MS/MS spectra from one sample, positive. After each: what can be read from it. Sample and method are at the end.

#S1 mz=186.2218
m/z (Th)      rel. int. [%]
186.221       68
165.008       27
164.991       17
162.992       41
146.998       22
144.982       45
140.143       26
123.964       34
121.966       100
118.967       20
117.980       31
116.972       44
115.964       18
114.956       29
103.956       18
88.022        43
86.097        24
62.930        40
Tentative composition C12H28N+. Possibly formed in the source. Some main peaks are unassigned, so the spectrum may be mixed. Eluted at 242 s.

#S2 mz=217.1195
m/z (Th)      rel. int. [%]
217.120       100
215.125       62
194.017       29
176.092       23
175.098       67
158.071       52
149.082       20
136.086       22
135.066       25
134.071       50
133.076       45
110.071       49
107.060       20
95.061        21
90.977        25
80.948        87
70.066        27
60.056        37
Tentative composition C10H13N6+. This ion alone may not settle the call. Confidence 0.68. Eluted at 268 s.
Annotated peaks: 70.066 = C4H8N+ | 95.061 = C5H7N2+ | 107.060 = C6H7N2+ | 110.071 = C5H8N3+ | 133.076 = C8H9N2+ (loss of C2H4N4) | 134.071 = C7H8N3+ (loss of C3H5N3) | 135.066 = C6H7N4+ (loss of C4H6N2) | 136.086 = C7H10N3+ (loss of C3H3N3) | 149.082 = C7H9N4+ (loss of C3H4N2) | 158.071 = C9H8N3+ (loss of CH5N3) | 175.098 = C9H11N4+ (loss of CH2N2) | 217.120 = precursor

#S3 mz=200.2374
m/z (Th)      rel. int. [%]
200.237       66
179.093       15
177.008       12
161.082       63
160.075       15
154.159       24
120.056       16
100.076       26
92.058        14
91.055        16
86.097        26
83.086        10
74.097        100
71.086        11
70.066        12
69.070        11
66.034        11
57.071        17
Tentative composition C13H30N+. Eluted at 250 s.

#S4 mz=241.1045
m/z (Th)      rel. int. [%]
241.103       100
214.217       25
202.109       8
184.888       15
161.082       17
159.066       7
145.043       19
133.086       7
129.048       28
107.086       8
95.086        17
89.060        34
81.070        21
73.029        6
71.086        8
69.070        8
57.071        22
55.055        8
By mass alone: 95.086 C7H11+, 89.060 C4H9O2+, 81.070 C6H9+, 73.029 C3H5O2+, 71.086 C5H11+, 69.070 C5H9+, 57.071 C4H9+, 55.055 C4H7+. Possible markers: 89.060 (polyethylene glycol unit). Eluted at 254 s.

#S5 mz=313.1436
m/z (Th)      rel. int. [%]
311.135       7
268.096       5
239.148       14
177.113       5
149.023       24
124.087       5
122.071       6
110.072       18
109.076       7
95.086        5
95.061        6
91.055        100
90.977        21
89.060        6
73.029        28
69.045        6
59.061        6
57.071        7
By mass alone: 124.087 C6H10N3+, 122.071 C6H8N3+, 109.076 C6H9N2+, 95.086 C7H11+, 95.061 C5H7N2+, 91.055 C7H7+, 89.060 C4H9O2+, 73.029 C3H5O2+, 69.045 C3H5N2+, 59.061 C2H7N2+, 57.071 C4H9+. Possible markers: 91.055 (benzyl or tropylium). Eluted at 307 s.

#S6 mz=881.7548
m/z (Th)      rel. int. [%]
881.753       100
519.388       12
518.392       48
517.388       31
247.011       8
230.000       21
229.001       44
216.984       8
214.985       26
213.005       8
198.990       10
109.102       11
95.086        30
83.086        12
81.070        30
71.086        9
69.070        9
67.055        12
Tentative composition C55H102NaO6+. Eluted at 261 s.
Annotated peaks: 67.055 = C5H7+ | 69.070 = C5H9+ | 71.086 = C5H11+ | 81.070 = C6H9+ | 83.086 = C6H11+ | 95.086 = C7H11+ | 109.102 = C8H13+ | 881.753 = precursor

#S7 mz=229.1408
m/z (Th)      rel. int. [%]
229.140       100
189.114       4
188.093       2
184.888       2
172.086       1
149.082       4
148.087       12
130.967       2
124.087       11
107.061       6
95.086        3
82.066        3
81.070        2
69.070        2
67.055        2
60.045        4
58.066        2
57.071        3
C10H22NaO4+; most likely C10H22O4 as [M+Na]+. No structure assigned. Class: Organooxygen compounds. This ion alone may not settle the call. Confidence 0.90. Eluted at 237 s.
Annotated peaks: 57.071 = C4H9+ | 67.055 = C5H7+ | 69.070 = C5H9+ | 81.070 = C6H9+ | 95.086 = C7H11+ | 149.082 = C6H13O4+ (loss of C4H9Na) | 229.140 = precursor

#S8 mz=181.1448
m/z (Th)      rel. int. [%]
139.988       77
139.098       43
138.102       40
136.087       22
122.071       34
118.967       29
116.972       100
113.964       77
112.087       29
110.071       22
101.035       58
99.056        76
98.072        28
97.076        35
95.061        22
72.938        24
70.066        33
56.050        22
Tentative composition C9H17N4+. Eluted at 306 s.

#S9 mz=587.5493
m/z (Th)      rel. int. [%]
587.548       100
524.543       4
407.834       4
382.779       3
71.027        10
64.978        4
Likely inorganic or metal-containing ion. Confidence 0.65. Eluted at 299 s.

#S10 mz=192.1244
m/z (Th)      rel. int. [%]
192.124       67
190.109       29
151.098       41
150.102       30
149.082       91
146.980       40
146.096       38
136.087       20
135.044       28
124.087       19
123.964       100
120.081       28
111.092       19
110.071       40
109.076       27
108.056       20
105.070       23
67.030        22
Tentative composition C9H14N5+. Confidence 0.57. Eluted at 320 s.
Annotated peaks: 67.030 = C3H3N2+ | 108.056 = C5H6N3+ (loss of C4H8N2) | 109.076 = C6H9N2+ (loss of C3H5N3) | 110.071 = C5H8N3+ (loss of C4H6N2) | 111.092 = C6H11N2+ (loss of C3H3N3) | 124.087 = C6H10N3+ (loss of C3H4N2) | 136.087 = C7H10N3+ (loss of C2H4N2) | 149.082 = C7H9N4+ (loss of C2H5N) | 150.102 = C8H12N3+ (loss of CH2N2) | 151.098 = C7H11N4+ (loss of C2H3N) | 192.124 = precursor

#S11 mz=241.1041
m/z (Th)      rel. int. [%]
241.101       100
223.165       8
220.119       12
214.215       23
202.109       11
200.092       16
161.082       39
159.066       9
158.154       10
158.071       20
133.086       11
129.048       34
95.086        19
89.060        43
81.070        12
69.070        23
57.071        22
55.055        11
By mass alone: 161.082 C8H9N4+, 158.071 C9H8N3+, 95.086 C7H11+, 89.060 C4H9O2+, 81.070 C6H9+, 69.070 C5H9+, 57.071 C4H9+, 55.055 C4H7+. Possible markers: 89.060 (polyethylene glycol unit). Eluted at 277 s.

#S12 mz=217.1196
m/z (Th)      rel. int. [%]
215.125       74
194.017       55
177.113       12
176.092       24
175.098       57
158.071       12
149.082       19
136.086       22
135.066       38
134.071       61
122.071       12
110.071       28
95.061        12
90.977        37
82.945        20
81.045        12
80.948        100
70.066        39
Tentative composition C10H13N6+. This spectrum alone may not be enough to confirm it. Confidence 0.70. Eluted at 314 s.
Annotated peaks: 70.066 = C4H8N+ | 81.045 = C4H5N2+ | 95.061 = C5H7N2+ | 110.071 = C5H8N3+ | 122.071 = C6H8N3+ (loss of C4H5N3) | 134.071 = C7H8N3+ (loss of C3H5N3) | 135.066 = C6H7N4+ (loss of C4H6N2) | 136.086 = C7H10N3+ (loss of C3H3N3) | 149.082 = C7H9N4+ (loss of C3H4N2) | 158.071 = C9H8N3+ (loss of CH5N3) | 175.098 = C9H11N4+ (loss of CH2N2) | 176.092 = C8H10N5+ (loss of C2H3N)

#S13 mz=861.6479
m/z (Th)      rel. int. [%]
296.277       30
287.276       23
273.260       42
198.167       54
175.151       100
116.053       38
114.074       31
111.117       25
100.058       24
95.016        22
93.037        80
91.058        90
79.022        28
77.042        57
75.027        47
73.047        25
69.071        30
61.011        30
Tentative composition C50H90N2O7P+. This ion alone may not settle the call. Some main peaks are unassigned, so the spectrum may be mixed. Eluted at 323 s.

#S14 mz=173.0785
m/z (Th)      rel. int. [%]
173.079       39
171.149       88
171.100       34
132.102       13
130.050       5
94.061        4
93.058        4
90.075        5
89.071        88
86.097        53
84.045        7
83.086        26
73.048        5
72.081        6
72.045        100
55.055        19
By mass alone: 130.050 C5H8NO3+. Eluted at 247 s.

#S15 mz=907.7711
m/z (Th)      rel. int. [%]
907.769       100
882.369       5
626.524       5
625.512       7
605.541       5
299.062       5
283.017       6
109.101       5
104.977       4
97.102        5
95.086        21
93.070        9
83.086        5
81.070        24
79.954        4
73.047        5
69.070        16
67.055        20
Tentative composition C57H104NaO6+. Eluted at 257 s.
Annotated peaks: 67.055 = C5H7+ | 69.070 = C5H9+ | 81.070 = C6H9+ | 83.086 = C6H11+ | 93.070 = C7H9+ | 95.086 = C7H11+ | 97.102 = C7H13+ | 109.101 = C8H13+ | 907.769 = precursor

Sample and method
MS platform: Q Exactive Plus
This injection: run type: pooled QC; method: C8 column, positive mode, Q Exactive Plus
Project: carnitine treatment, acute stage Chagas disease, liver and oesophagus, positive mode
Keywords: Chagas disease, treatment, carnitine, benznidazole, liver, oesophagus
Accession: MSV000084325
